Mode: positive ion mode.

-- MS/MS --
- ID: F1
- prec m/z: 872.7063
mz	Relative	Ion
184.0726	19	C5H15NO4P+
759.5694	2
782.5700	2
785.5938	1
788.6097	1
814.6332	1
830.5717	2
830.7005	6	C48H97NO7P+
846.6931	45	C48H97NO8P+
869.8994	1
872.7102	100	C50H99NO8P+ (precursor)
-> Likely formula C50H98NO8P ([M+H]+, ion C50H99NO8P+). Class: Glycerophospholipids. This scan alone may not settle the call. Observed at 9.1 min.

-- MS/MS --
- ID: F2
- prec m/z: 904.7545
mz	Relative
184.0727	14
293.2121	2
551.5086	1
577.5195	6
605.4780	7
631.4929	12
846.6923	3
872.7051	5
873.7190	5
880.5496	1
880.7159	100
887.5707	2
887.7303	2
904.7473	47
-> Ion formula probably C55H102NO8+. This scan alone may not settle the call. Some main peaks are unassigned, so the spectrum may be mixed. Observed at 9.1 min.

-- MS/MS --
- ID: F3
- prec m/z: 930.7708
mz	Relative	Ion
293.2094	9	C18H29O3+
577.5198	17	C37H69O4+
603.5366	18	C39H71O4+
605.4767	10	C37H65O6+
629.4738	5	C39H65O6+
631.4920	70	C39H67O6+
846.7005	5	C55H92NO5+
872.7105	8	C54H96O8+•
880.7140	36	C56H96O7+•
887.7209	5
895.7374	5	C57H99O7+
904.7371	49
913.7419	6
930.7767	100	C57H104NO8+ (precursor)
-> Ion formula probably C57H104NO8+. Observed at 9.1 min.

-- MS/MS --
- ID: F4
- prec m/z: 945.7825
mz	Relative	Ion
293.2096	12	C18H29O3+
577.5196	15	C37H69O4+
603.5319	30
629.4754	10
631.4935	88	C39H67O6+
633.4968	7
872.7086	8
880.7179	14	C56H96O7+•
895.7455	9	C56H99N2O6+
904.7114	14
904.7534	12
913.7467	13
930.7728	100
945.7725	59
-> Ion formula probably C57H105N2O8+. This ion alone may not settle the call. Observed at 9.1 min.

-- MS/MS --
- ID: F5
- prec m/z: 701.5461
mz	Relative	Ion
243.2107	1
293.2115	2	C18H29O3+
311.2216	3	C18H31O4+
333.2046	7
369.3516	36	C27H45+
563.4414	1
581.5405	3
647.4518	1
666.6119	6
678.6700	6
679.5616	1
696.5902	12
696.6859	8
701.5470	100	C45H74NaO4+ (precursor)
-> Likely formula C45H74O4 ([M+Na]+, ion C45H74NaO4+). This ion alone may not settle the call. Observed at 9.1 min.

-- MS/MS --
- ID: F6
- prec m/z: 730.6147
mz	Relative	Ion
135.1165	2
147.1163	2
161.1320	3
175.1469	2
233.2263	1
243.2098	2
257.2261	2
287.2738	2
327.2318	4
367.3358	5	C27H43+
369.3515	100	C27H45+
695.5744	15	C49H75O2+
709.5490	15
730.6108	32	C49H80NO3+ (precursor)
-> Likely the lipid CE 22:6;O (C49H76O3, [M+NH4]+). Observed at 9.2 min.

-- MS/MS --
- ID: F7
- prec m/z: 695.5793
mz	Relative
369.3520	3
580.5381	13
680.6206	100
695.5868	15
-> Reads as inorganic or metal-containing ion. This scan alone may not settle the call. Observed at 9.3 min.

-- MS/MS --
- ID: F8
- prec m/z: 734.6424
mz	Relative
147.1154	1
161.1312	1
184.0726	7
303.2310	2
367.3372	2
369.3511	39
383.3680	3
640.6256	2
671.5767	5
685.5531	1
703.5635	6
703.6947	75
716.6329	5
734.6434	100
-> Ion formula probably C49H84NO3+. This scan alone may not settle the call. Observed at 9.3 min.

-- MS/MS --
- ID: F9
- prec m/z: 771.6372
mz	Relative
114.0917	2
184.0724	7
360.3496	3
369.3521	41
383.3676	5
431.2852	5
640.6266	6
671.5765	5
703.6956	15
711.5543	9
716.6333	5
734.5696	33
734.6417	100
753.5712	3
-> Ion formula probably C44H88N2O6P+. This scan alone may not settle the call. Some main peaks are unassigned, so the spectrum may be mixed. Observed at 9.3 min.

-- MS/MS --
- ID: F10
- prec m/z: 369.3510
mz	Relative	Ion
119.0857	4	C9H11+
133.1010	4	C10H13+
135.1158	6	C10H15+
147.1164	11	C11H15+
149.1316	5	C11H17+
161.1322	11	C12H17+
175.1474	6	C13H19+
215.1782	3	C16H23+
243.2105	3	C18H27+
259.2431	3	C19H31+
273.2587	3	C20H33+
360.3512	14
367.3372	16
369.3513	100	C27H45+ (precursor)
-> Composition C27H45+; not identified further. Observed at 9.3 min.

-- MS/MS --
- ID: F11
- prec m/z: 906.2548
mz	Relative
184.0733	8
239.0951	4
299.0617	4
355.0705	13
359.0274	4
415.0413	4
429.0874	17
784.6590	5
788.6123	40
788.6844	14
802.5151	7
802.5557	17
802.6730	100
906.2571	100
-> Reads as siloxane background ion. This scan alone may not settle the call. Observed at 9.5 min.

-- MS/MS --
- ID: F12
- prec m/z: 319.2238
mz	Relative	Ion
91.0558	16
117.0697	24	C9H9+
119.0840	22
143.0855	19	C11H11+
151.1100	39
163.1116	17	C11H15O+
185.1310	16
187.1113	27	C13H15O+
191.1436	24	C13H19O+
205.1215	19	C13H17O2+
217.1592	24	C15H21O+
283.2041	27	C20H27O+
301.2168	38	C20H29O2+
319.2258	100	C20H31O3+ (precursor)
-> Composition C20H31O3+; not identified further. Observed at 9.5 min.

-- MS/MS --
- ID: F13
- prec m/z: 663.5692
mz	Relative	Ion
135.1165	2
147.1159	3
149.1318	1
161.1318	3
175.1478	2
233.2257	1
243.2104	2
257.2266	1
259.2415	1
277.2155	13	C18H29O2+
287.2730	2
295.2266	28	C18H31O3+
369.3519	100	C27H45+
663.5692	25	C45H75O3+ (precursor)
-> Likely formula C45H74O3 ([M+H]+, ion C45H75O3+). Class: Steroids and steroid derivatives. Observed at 9.5 min.
Possible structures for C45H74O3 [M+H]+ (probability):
CCCCCc1oc(CCCCCCC(=O)OC2CCC3(C)C(=CCC4C3CCC3(C)C(C(C)CCCC(C)C)CCC43)C2)c(C)c1C (0.14)
none of these (0.86)

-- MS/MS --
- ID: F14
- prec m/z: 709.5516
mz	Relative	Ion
277.2158	2	C18H29O2+
295.2261	3	C18H31O3+
296.2287	1
341.2079	11	C20H30NaO3+
369.3502	13
370.3538	6
663.5673	2
664.5681	1
707.2776	1
709.5508	100	C47H74NaO3+ (precursor)
-> Likely formula C47H74O3 ([M+Na]+, ion C47H74NaO3+). This scan alone may not settle the call. Observed at 9.5 min.

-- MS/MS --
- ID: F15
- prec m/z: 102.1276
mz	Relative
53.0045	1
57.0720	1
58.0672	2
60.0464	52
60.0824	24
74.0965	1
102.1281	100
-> Ion formula probably C6H16N+. Observed at 9.5 min.

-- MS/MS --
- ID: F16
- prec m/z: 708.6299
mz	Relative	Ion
135.1154	1
147.1181	1
161.1322	1
179.1410	1
277.2152	4	C18H29O2+
295.2258	14	C18H31O3+
369.3496	47	C27H45+
579.5323	27
663.5665	6
673.5865	1
694.5370	3
694.5789	1
694.6262	4
708.6251	100	C47H82NO3+ (precursor)
-> [M+NH4]+ of C47H78O3; a weak lead is CCCc1oc(CCCCCCCCCCC(=O)OC2CCC3(C)C(=CCC4C3CCC3(C)C(C(C)CCCC(C)C)CCC43)C2)c(C)c1C or something close to it. This scan alone may not settle the call. Observed at 9.5 min.

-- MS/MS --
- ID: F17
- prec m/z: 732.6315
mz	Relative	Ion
147.1147	1
161.1307	2
184.0712	3
243.2094	2
295.2260	4	C18H31O3+
319.2261	10	C20H31O3+
367.3329	2
369.3504	80	C27H45+
411.3602	5	C29H47O+
579.5356	3
663.5692	3
687.5691	9	C47H75O3+
708.6271	43
732.6248	100	C49H82NO3+ (precursor)
-> Ion formula probably C49H82NO3+. This scan alone may not settle the call. Observed at 9.5 min.

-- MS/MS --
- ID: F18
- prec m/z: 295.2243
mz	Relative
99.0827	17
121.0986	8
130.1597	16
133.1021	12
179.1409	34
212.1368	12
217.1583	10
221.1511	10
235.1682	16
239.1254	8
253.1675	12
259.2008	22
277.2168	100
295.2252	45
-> Composition C18H31O3+; not identified further. This scan alone may not settle the call. Observed at 9.6 min.

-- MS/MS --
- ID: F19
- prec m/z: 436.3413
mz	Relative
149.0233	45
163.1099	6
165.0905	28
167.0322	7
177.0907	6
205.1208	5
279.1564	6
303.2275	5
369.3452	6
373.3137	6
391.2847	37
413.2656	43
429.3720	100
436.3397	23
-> Composition C26H46NO4+; not identified further. This scan alone may not settle the call. Some main peaks are unassigned, so the spectrum may be mixed. Observed at 9.6 min.

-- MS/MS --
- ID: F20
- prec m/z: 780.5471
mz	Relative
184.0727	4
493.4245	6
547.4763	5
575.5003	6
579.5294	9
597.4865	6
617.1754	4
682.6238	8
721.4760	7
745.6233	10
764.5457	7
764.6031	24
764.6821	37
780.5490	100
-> Ion formula probably C42H80NNaO8P+. This scan alone may not settle the call. Observed at 9.6 min.

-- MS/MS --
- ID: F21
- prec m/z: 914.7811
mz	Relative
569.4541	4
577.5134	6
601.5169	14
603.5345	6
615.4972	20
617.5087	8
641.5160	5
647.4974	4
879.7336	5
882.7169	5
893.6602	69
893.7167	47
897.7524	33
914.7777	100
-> Ion formula probably C57H104NO7+. This scan alone may not settle the call. Observed at 9.6 min.

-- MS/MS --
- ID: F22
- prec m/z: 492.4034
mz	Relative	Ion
60.0832	2
102.1281	95
121.0299	2
149.0234	100	C8H5O3+
167.0340	5	C8H7O4+
209.0803	1
279.1567	3
279.1711	2
325.2129	2
363.1711	3
391.2852	18	C24H39O4+
419.2459	2
475.3003	3
492.4003	14	C30H54NO4+ (precursor)
-> Ion formula probably C30H54NO4+. This scan alone may not settle the call. Observed at 9.6 min.

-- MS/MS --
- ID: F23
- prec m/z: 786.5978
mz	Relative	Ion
184.0731	19	C5H15NO4P+
782.5686	13
786.6010	100	C44H85NO8P+ (precursor)
-> Ion formula probably C44H85NO8P+. Observed at 9.6 min.

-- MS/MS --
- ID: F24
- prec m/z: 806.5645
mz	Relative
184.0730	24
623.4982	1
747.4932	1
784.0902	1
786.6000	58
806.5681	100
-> Composition C44H82NNaO8P+; not identified further. This ion alone may not settle the call. Observed at 9.6 min.

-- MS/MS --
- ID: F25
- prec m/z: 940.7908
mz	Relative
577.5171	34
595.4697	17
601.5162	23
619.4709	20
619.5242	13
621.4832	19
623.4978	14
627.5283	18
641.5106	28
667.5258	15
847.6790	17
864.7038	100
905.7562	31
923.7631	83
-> Mass differences fit NH3 to 923.7631, H2O + NH3 to 905.7562. Formula: undetermined. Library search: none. Observed at 9.7 min.

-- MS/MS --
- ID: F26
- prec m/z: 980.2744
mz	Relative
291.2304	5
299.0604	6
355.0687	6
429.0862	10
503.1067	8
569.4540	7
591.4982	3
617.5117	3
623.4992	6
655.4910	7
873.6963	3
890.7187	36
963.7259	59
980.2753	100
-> Reads as siloxane background ion. This scan alone may not settle the call. Observed at 9.7 min.

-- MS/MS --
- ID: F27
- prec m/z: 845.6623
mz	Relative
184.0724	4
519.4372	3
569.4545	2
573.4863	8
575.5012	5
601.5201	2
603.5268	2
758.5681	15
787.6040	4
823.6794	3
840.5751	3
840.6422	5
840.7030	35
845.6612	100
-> Composition C53H90NaO6+; not identified further. This ion alone may not settle the call. Observed at 9.7 min.

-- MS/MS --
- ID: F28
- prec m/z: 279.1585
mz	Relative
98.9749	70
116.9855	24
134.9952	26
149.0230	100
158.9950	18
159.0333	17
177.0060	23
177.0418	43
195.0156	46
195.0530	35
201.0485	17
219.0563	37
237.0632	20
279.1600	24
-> Likely formula C16H22O4 ([M+H]+, ion C16H23O4+). Some main peaks are unassigned, so the spectrum may be mixed. Observed at 9.8 min.

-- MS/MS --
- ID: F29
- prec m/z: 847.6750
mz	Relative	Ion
184.0729	1
337.2722	1
545.4534	7
547.4699	12
569.4495	1
571.4697	6
573.4864	3
597.4867	5
599.5029	2
601.5142	1	C37H70NaO4+
760.5847	2
825.6947	4
842.7197	28
847.6769	100	C53H92NaO6+ (precursor)
-> Ion formula probably C53H92NaO6+. Observed at 9.8 min.

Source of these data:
Sample origin: Mus musculus
Preparation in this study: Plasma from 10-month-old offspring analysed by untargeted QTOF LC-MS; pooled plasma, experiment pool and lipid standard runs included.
Run details: material: plasma; time: 10 months; treatment: maternal Western diet plus BPA
Data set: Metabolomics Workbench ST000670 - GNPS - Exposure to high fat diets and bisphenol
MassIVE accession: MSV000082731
